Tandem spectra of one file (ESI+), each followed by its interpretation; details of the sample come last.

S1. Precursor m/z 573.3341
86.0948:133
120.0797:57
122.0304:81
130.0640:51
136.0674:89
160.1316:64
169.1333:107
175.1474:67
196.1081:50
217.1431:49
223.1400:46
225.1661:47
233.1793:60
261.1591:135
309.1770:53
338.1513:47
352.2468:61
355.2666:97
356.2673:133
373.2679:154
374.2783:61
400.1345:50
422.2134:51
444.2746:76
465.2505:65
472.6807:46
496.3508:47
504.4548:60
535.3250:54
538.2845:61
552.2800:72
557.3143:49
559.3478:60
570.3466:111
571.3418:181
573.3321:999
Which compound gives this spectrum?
By mass alone: 169.1333 C9H17N2O+, 130.0640 C9H8N+, 120.0797 C8H10N+. Commonly read as 130.0640 (indole methylene), 120.0797 (phenylalanine immonium), though other structures fit. It comes off at 5.2 min.

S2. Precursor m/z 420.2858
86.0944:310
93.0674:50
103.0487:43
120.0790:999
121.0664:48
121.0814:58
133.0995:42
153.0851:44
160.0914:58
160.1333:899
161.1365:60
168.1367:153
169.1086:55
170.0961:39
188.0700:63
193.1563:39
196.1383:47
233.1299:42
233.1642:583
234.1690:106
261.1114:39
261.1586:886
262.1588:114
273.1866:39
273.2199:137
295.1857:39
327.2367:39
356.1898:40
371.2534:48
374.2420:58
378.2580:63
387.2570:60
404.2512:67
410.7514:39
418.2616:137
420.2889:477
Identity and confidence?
Ion C23H38N3O4+, likely [M+H]+ of C23H37N3O4; structure open. (p = 0.82). It comes off at 4.9 min.
Ranked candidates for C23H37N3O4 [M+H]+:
0.09 CCOC(=O)C(NC(=O)C(CC(C)C)NC(=O)C(N)Cc1ccccc1)C(C)CC (in silico)
0.06 CCOC(=O)C(CC(C)C)NC(=O)C(Cc1ccccc1)NC(=O)C(N)CC(C)C (in silico)
0.03 CCOC(=O)C(NC(=O)C(Cc1ccccc1)NC(=O)C(N)CC(C)C)C(C)CC (in silico)
0.82 something else
Peaks:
420.2889 precursor
404.2512 C22H34N3O4+ (loss of CH4)
374.2420 C21H32N3O3+ (loss of C2H6O)
273.2199 C19H29O+ (loss of C4H9N3O3)
261.1586 C15H21N2O2+ (loss of C8H17NO2)
233.1642 C14H21N2O+ (loss of C9H17NO3)
188.0700 C11H10NO2+
160.1333 C8H18NO2+

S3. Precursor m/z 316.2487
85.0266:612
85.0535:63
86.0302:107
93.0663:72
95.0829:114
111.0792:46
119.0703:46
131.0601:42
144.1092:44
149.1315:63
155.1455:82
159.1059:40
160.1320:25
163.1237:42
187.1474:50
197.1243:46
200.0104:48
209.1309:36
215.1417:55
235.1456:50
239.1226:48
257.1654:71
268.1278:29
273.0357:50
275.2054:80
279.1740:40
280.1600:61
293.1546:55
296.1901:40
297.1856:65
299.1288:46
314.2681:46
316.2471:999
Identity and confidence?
Ion formula probably C17H34NO4+. It comes off at 5.3 min.

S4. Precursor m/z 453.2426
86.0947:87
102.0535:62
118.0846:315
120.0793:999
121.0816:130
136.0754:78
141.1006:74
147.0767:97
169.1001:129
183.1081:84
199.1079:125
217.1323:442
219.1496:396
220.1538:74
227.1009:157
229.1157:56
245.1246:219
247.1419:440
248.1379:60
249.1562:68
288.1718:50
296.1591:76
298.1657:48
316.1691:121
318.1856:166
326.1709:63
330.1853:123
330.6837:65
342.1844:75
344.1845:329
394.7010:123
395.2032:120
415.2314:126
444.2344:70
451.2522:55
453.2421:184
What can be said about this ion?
By mass alone: 169.1001 C13H13+, 136.0754 C8H10NO+. It comes off at 4.1 min.

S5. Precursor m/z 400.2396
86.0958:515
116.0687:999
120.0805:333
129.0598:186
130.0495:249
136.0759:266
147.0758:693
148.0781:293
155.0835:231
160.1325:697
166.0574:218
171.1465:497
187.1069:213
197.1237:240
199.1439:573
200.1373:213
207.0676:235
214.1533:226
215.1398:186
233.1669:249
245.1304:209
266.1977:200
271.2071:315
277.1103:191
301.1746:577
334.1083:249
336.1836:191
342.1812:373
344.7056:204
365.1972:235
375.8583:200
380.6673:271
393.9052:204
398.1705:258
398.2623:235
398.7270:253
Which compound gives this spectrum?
By mass alone: 160.1325 C8H18NO2+, 147.0758 C5H11N2O3+, 136.0759 C8H10NO+, 130.0495 C5H8NO3+, 120.0805 C8H10N+, 86.0958 C5H12N+. Commonly read as 136.0759 (tyrosine immonium), 120.0805 (phenylalanine immonium), 86.0958 (leucine or isoleucine immonium), though other structures fit. It comes off at 3.8 min.

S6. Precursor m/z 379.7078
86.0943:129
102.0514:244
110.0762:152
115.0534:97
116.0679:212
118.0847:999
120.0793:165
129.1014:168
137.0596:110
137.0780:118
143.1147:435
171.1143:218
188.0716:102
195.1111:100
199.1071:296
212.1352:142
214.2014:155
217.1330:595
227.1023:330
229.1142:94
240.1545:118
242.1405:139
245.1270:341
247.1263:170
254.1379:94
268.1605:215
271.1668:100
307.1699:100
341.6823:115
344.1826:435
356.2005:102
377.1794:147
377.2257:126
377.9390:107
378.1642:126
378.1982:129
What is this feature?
By mass alone: 137.0596 C8H9O2+, 115.0534 C9H7+. It comes off at 3.5 min.

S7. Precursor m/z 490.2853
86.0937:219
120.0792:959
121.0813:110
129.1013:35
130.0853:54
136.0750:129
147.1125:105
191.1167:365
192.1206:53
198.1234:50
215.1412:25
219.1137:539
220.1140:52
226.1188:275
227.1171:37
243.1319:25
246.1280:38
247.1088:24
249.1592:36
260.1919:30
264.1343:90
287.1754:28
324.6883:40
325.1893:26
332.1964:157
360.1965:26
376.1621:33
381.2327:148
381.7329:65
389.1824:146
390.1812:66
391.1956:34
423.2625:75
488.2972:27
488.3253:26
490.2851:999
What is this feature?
Ion formula probably C21H40N5O8+. The call may need more than this one scan. It comes off at 3.5 min.

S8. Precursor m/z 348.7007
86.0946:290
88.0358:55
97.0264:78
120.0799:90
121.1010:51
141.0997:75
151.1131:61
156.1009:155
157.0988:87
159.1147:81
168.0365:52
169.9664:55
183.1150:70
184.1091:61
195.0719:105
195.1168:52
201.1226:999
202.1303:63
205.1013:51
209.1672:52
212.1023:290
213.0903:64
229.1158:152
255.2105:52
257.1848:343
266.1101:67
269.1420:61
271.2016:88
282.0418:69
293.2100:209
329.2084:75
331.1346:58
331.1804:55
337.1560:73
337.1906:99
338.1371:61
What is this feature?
By mass alone: 121.1010 C9H13+, 120.0799 C8H10N+. It comes off at 3.8 min.

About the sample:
Source: Mus musculus
MS platform: maXis
Preparation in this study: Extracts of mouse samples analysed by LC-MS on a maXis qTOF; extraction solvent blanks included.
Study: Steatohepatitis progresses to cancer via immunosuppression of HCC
